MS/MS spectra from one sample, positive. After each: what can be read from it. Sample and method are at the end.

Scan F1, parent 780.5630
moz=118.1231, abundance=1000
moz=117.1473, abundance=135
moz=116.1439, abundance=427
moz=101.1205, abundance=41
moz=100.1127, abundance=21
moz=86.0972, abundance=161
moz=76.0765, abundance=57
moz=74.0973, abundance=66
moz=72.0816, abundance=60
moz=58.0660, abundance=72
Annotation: Small ions: 118.1231 C6H16NO+, 116.1439 C7H18N+, 86.0972 C5H12N+, 74.0973 C4H12N+, 72.0816 C4H10N+. Often a marker: 86.0972 (leucine or isoleucine immonium); isomers are possible. No confident formula. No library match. Observed at 6.1 min. CE 40.

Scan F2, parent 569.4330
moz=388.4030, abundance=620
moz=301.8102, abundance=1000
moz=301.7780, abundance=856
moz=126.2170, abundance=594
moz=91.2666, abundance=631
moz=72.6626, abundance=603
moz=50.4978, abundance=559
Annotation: Ion formula C35H62KO3+; adduct and structure open. This ion alone may not settle the call. Some main peaks are unassigned, so the spectrum may be mixed. Observed at 7.0 min. CE 40.

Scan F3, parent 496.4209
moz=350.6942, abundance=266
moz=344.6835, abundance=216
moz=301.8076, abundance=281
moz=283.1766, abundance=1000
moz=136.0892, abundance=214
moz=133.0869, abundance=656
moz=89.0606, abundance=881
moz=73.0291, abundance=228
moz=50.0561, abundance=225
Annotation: Fragment formulas: 283.1766 C12H27O7+, 73.0291 C3H5O2+. C26H58NO7+; most likely C26H54O7 as [M+NH4]+. No structure assigned. Observed at 6.8 min. CE 40.
Possible structures for C26H54O7 [M+NH4]+ (probability): 3,6,9,12,15,18-Hexaoxadotriacontan-1-ol, CCCCCCCCCCCCCCOCCOCCOCCOCCOCCOCCO: 27%; CCCCCCCCCCCCC(C)OCCOCCOCCOCCOCCOCCO (in silico): 4%; not listed: 69%

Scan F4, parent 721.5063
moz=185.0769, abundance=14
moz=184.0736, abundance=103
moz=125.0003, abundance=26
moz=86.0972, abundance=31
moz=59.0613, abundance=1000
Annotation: Best ion formula, uncertain: C44H70N2O4P+. This ion alone may not settle the call. Observed at 6.0 min. CE 40.

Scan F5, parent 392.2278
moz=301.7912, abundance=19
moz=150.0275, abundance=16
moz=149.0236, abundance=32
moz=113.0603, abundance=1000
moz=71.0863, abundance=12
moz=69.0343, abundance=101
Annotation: Peaks explained: 113.0603 C6H9O2+, 69.0343 C4H5O+. [M+NH4]+ of C18H30O8; best candidate, uncertain: C=C(C)C(=O)OCCOCCOCCOCCOCCOC(=O)C(=C)C. Observed at 6.4 min. CE 40.
Possible structures for C18H30O8 [M+NH4]+ (probability): C=C(C)C(=O)OCCOCCOCCOCCOCCOC(=O)C(=C)C: 68%; not listed: 32%

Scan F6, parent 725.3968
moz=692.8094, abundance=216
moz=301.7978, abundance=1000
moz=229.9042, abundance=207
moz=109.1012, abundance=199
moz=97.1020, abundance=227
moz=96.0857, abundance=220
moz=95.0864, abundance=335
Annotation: Small ions: 97.1020 C7H13+, 95.0864 C7H11+. No confident formula. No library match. Observed at 7.1 min. CE 40.

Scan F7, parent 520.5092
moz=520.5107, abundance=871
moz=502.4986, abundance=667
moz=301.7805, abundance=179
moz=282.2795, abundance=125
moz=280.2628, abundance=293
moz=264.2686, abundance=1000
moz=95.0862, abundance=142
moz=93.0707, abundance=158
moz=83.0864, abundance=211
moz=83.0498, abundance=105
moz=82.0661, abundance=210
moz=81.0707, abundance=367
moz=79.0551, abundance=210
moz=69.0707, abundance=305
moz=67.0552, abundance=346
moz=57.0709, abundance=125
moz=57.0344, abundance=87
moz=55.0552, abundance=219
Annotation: Fragment formulas: 81.0707 C6H9+, 67.0552 C5H7+. Ion formula C34H66NO2+; adduct and structure open. Observed at 6.4 min. CE 40.

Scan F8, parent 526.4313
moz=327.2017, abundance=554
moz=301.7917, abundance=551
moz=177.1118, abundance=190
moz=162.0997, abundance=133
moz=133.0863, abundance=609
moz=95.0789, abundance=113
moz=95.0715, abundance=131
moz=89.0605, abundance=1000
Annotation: Best ion formula, uncertain: C27H60NO8+. This scan alone may not settle the call. Observed at 6.4 min. CE 40.

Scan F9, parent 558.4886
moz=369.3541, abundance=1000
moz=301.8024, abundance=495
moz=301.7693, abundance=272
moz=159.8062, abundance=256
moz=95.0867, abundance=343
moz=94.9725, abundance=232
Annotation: Best ion formula, uncertain: C36H64NO3+. This scan alone may not settle the call. Observed at 6.6 min. CE 40.

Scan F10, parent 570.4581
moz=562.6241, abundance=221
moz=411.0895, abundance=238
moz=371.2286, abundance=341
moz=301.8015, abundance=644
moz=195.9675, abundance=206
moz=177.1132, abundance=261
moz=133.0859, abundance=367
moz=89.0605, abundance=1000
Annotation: Ion formula C29H64NO9+; adduct and structure open. This scan alone may not settle the call. Observed at 7.3 min. CE 40.

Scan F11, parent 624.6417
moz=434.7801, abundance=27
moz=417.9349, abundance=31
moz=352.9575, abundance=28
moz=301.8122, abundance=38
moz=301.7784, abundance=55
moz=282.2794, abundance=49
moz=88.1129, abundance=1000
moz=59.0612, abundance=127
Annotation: Small ions: 88.1129 C5H14N+, 59.0612 C2H7N2+. Ranked ion formulas (unconfirmed): C39H82N3O2+ (54% of fragment height). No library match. Observed at 7.1 min. CE 40.

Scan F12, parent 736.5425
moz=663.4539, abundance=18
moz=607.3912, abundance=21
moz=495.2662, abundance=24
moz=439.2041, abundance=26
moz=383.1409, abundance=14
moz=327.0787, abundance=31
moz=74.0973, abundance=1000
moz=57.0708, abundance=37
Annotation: Small ions: 74.0973 C4H12N+. Ranked ion formulas (unconfirmed): C39H80NO7P2+ (91% of fragment height). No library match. Observed at 6.0 min. CE 40.

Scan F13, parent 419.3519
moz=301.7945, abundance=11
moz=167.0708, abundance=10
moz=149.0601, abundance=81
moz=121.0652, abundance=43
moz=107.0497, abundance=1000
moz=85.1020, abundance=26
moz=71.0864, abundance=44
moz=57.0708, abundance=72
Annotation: Peaks explained: 149.0601 C9H9O2+, 107.0497 C7H7O+. C27H47O3+; most likely C27H46O3 as [M+H]+. No structure assigned. Class: Fatty Acyls. Observed at 7.0 min. CE 40.
Possible structures for C27H46O3 [M+H]+ (probability): octadecyl 3-(4-hydroxyphenyl)propanoate, CCCCCCCCCCCCCCCCCCOC(=O)CCc1ccc(O)cc1: 29%; not listed: 71%

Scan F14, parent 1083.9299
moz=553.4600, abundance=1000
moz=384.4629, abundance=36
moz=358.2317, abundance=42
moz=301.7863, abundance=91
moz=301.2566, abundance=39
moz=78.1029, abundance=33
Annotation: Ion formula C70H124NaO6+; adduct and structure open. This ion alone may not settle the call. Some main peaks are unassigned, so the spectrum may be mixed. Observed at 6.9 min. CE 40.

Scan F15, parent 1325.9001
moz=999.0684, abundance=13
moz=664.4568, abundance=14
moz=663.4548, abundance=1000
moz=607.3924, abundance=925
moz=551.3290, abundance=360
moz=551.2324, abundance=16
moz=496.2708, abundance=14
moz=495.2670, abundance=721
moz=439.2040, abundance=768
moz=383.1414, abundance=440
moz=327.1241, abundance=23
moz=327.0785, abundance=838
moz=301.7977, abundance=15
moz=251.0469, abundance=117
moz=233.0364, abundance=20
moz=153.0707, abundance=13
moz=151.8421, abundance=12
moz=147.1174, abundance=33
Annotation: Best ion formula, uncertain: C84H127O8P2+. Class: Organic phosphoric acids and derivatives. This ion alone may not settle the call. Observed at 6.0 min. CE 40.

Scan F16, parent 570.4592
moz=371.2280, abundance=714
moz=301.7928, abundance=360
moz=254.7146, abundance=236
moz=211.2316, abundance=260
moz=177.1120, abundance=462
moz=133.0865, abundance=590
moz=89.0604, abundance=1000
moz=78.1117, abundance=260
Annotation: Best ion formula, uncertain: C29H64NO9+. This scan alone may not settle the call. Observed at 6.2 min. CE 40.

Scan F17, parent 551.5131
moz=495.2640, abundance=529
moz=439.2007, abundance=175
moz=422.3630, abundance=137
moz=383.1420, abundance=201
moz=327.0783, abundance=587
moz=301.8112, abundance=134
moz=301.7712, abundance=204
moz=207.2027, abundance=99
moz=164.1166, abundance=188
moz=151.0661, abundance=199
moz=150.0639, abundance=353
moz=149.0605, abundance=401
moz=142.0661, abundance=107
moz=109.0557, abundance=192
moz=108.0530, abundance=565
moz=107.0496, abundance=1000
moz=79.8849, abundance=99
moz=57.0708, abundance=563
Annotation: Small ions: 142.0661 C10H8N+, 107.0496 C7H7O+. No confident formula. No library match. Observed at 6.9 min. CE 40.

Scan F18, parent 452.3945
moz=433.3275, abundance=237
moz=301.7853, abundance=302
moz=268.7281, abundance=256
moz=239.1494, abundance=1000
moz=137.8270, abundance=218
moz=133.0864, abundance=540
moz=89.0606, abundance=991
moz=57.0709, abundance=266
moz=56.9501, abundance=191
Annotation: C24H54NO6+; most likely C24H50O6 as [M+NH4]+. No structure assigned. Observed at 7.2 min. CE 40.

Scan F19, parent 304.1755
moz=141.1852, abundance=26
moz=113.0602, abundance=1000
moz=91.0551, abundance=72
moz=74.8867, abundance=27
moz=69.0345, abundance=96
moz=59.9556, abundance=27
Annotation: Peaks explained: 113.0602 C6H9O2+, 69.0345 C4H5O+. [M+NH4]+ of C14H22O6, probably C=C(C)C(=O)OCCOCCOCCOC(=O)C(=C)C. Observed at 7.2 min. CE 40.
Possible structures for C14H22O6 [M+NH4]+ (probability): C=C(C)C(=O)OCCOCCOCCOC(=O)C(=C)C: 75%; not listed: 25%

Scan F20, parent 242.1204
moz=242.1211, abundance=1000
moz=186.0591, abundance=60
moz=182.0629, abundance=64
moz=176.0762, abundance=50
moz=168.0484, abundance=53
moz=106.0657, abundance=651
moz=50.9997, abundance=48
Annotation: Small ions: 106.0657 C7H8N+. Ranked ion formulas (unconfirmed): C12H20NO2S+ (65% of fragment height). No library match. Observed at 7.3 min. CE 40.

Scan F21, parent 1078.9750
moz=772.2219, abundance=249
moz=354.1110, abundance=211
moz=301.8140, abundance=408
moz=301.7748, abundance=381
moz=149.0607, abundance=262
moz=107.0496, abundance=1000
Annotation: [2M+NH4]+ of C35H62O3; probably Irganox 1076, CCCCCCCCCCCCCCCCCCOC(=O)CCc1cc(C(C)(C)C)c(O)c(C(C)(C)C)c1 or a near isomer. Class: Fatty Acyls. This ion alone may not settle the call. Observed at 6.9 min. CE 40.

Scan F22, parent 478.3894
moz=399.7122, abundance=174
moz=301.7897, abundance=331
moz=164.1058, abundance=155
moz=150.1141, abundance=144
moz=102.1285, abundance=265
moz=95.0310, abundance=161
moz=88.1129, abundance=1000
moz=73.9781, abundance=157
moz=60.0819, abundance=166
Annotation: Peaks explained: 150.1141 C6H16NO3+, 102.1285 C6H16N+, 88.1129 C5H14N+, 60.0819 C3H10N+. Best ion formula, uncertain: C29H52NO4+. Class: Steroids and steroid derivatives. Observed at 6.5 min. CE 40.

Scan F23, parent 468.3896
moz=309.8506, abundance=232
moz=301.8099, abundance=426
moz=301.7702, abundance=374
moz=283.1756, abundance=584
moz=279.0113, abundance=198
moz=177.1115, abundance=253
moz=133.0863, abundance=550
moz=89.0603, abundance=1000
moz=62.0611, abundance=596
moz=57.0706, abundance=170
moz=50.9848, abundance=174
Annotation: Best ion formula, uncertain: C24H54NO7+. Observed at 6.3 min. CE 40.

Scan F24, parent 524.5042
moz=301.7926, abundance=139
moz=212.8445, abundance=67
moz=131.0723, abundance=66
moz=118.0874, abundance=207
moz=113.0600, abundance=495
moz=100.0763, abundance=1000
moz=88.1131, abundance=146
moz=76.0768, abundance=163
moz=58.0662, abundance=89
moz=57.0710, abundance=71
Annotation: Ranked ion formulas (unconfirmed): C33H66NO3+ (58% of fragment height). If right, neutral C33H65NO3, [M+H]+. Under C33H66NO3+: fragments: 118.0874 C5H12NO2+, 113.0600 C6H9O2+, 100.0763 C5H10NO+, 88.1131 C5H14N+, 76.0768 C3H10NO+, 58.0662 C3H8N+. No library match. Observed at 7.0 min. CE 40.

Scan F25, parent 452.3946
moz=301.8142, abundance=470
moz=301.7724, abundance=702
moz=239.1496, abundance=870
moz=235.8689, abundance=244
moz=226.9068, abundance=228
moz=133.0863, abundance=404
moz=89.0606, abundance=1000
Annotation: Best ion formula, uncertain: C24H54NO6+. Observed at 5.7 min. CE 40.
Possible structures for C24H50O6 [M+NH4]+ (probability): CCCCCCCCCCCCCCOCCOCCOCCOCCOCCO: 29%; not listed: 71%

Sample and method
Mass spectrometer: Thermo Q Exactive HF hybrid Orbitrap
Run type: blank
Dataset: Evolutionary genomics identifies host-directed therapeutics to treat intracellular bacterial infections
